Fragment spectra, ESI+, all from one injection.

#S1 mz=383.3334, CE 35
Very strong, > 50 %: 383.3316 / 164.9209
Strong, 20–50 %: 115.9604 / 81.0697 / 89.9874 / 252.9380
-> Best ion formula, uncertain: C27H43O+. A better scan would help confirm this. Some main peaks are unassigned, so the spectrum may be mixed. RT = 4.8 min

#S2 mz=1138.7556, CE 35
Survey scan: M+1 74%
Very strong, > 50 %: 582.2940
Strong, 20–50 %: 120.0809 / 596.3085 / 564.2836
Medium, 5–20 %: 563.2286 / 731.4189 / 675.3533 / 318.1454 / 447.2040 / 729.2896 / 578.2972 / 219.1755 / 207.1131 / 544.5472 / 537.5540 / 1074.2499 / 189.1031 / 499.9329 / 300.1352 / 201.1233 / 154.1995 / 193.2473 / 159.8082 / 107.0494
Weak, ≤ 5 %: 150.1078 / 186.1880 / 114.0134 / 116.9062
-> By mass alone: 120.0809 C8H10N+, 107.0494 C7H7O+. Often a marker: 120.0809 (phenylalanine immonium); isomers are possible. RT = 4.9 min

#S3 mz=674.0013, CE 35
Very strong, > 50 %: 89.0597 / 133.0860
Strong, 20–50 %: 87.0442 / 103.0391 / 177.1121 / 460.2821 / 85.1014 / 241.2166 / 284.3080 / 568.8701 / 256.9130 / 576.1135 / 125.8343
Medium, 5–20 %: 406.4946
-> By mass alone: 103.0391 C4H7O3+, 89.0597 C4H9O2+, 87.0442 C4H7O2+, 85.1014 C6H13+. Often a marker: 89.0597 (polyethylene glycol unit); isomers are possible. The spectrum may be mixed. RT = 5.0 min

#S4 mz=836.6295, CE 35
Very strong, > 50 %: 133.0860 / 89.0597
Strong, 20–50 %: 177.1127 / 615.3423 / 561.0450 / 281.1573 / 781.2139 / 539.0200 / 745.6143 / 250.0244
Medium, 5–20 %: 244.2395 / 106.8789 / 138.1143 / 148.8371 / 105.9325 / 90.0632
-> By mass alone: 89.0597 C4H9O2+. Often a marker: 89.0597 (polyethylene glycol unit); isomers are possible. RT = 5.0 min

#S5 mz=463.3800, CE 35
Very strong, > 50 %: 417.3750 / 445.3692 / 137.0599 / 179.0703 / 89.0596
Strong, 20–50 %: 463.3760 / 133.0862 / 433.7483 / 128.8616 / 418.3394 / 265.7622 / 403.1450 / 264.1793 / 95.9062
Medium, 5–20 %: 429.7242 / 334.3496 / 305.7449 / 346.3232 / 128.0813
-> The ion is C29H51O4+. A better scan would help confirm this. RT = 5.0 min

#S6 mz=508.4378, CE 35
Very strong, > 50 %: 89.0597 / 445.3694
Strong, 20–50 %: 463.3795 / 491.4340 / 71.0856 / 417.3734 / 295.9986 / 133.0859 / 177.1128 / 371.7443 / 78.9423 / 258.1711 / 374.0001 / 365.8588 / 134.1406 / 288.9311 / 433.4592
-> Best ion formula, uncertain: C31H58NO4+. A better scan would help confirm this. Estimated probability 0.75. RT = 5.0 min.
Fragment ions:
  71.0856 C5H11+
  258.1711 C13H24NO4+
  417.3734 C28H49O2+
  445.3694 C29H49O3+
  463.3795 C29H51O4+
  491.4340 C31H57NO3+•

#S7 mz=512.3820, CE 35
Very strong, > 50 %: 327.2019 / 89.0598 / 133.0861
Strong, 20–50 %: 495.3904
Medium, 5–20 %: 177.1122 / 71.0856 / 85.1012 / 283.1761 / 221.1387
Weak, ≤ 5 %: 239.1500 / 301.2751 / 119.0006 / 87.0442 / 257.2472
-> By mass alone: 89.0598 C4H9O2+, 85.1012 C6H13+, 71.0856 C5H11+. Often a marker: 89.0598 (polyethylene glycol unit); isomers are possible. RT = 5.0 min

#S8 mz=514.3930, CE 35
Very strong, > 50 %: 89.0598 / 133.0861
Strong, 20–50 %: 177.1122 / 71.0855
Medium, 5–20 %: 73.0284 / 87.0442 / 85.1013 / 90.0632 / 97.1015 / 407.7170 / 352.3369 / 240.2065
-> By mass alone: 97.1015 C7H13+, 89.0598 C4H9O2+, 87.0442 C4H7O2+, 85.1013 C6H13+, 73.0284 C3H5O2+, 71.0855 C5H11+. Often a marker: 89.0598 (polyethylene glycol unit); isomers are possible. The spectrum may be mixed. RT = 5.0 min

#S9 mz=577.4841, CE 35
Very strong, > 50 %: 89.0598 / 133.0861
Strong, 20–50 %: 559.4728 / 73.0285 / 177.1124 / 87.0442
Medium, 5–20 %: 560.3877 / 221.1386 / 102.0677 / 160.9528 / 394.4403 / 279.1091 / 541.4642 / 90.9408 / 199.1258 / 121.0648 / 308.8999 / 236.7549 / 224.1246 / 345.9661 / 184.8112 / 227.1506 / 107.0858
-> Best ion formula, uncertain: C36H65O5+. Estimated probability 0.79. The spectrum may be mixed. RT = 5.1 min.
Fragment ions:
  73.0285 C3H5O2+
  87.0442 C4H7O2+
  107.0858 C8H11+
  121.0648 C8H9O+
  559.4728 C36H63O4+

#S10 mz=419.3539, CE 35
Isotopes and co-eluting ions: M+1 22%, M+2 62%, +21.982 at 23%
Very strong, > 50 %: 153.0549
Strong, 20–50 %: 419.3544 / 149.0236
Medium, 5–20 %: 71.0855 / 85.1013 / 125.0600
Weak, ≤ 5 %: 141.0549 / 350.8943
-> Ion C27H47O3+, likely [M+H]+ of C27H46O3; structure open. Estimated probability 0.86. RT = 5.3 min.
Chance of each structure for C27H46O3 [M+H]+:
  CCCCCCCCCCCCCCCCCCCCC1=CC(=O)C=C(OC)C1=O (in silico), p=8%
  COc1c(O)cc(O)cc1CCC(C)CCCC(C)CCCC(C)CCC=C(C)C, p=4%
  other, p=88%
Fragment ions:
  71.0855 C5H11+
  85.1013 C6H13+
  125.0600 C7H9O2+
  141.0549 C7H9O3+
  153.0549 C8H9O3+
  419.3544 precursor

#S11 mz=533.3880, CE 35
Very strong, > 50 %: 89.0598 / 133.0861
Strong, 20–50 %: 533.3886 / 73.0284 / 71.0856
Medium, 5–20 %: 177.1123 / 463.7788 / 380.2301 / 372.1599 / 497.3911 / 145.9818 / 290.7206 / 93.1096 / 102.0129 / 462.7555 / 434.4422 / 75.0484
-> By mass alone: 89.0598 C4H9O2+, 73.0284 C3H5O2+, 71.0856 C5H11+. Often a marker: 89.0598 (polyethylene glycol unit); isomers are possible. The spectrum may be mixed. RT = 5.3 min

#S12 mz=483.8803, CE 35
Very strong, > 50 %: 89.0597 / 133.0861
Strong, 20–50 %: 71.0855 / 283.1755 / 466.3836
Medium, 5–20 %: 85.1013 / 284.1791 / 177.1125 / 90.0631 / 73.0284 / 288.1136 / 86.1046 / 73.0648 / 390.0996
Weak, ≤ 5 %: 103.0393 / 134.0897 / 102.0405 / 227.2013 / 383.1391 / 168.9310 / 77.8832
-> By mass alone: 89.0597 C4H9O2+, 85.1013 C6H13+, 73.0648 C4H9O+, 73.0284 C3H5O2+, 71.0855 C5H11+. Often a marker: 89.0597 (polyethylene glycol unit); isomers are possible. The spectrum may be mixed. RT = 5.4 min

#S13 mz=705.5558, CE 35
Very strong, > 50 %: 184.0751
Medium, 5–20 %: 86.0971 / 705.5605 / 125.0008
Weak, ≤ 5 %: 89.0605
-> Best ion formula, uncertain: C38H78N2O7P+. Estimated probability 0.63. The spectrum may be mixed. RT = 5.5 min.
Fragment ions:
  86.0971 C5H12N+
  125.0008 C2H6O4P+
  184.0751 C12H10NO+
  705.5605 precursor

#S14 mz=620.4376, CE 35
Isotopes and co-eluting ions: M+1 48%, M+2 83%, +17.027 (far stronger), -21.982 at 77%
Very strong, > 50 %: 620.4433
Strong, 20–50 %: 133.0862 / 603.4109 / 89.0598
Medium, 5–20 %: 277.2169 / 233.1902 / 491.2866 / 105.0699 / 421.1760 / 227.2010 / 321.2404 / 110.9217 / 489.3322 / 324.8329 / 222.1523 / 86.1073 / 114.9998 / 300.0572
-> Precursor loses NH3 to 603.4109. By mass alone: 105.0699 C8H9+, 89.0598 C4H9O2+. Often a marker: 89.0598 (polyethylene glycol unit); isomers are possible. RT = 5.5 min

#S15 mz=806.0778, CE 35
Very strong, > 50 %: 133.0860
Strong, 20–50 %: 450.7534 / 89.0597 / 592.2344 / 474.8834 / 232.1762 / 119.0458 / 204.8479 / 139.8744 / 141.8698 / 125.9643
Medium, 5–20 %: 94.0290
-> By mass alone: 94.0290 C5H4NO+, 89.0597 C4H9O2+. Often a marker: 89.0597 (polyethylene glycol unit); isomers are possible. RT = 5.5 min

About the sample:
Species: Homo sapiens
Mass spectrometer: Obitrap ID-X Tribrid
Sample metadata: decomposition stage: Skeletonised; material: tibial bone; clinical group: deceased body donor; method: reversed-phase C18, positive ESI, lipidomics; time: 219 days post-mortem
Project: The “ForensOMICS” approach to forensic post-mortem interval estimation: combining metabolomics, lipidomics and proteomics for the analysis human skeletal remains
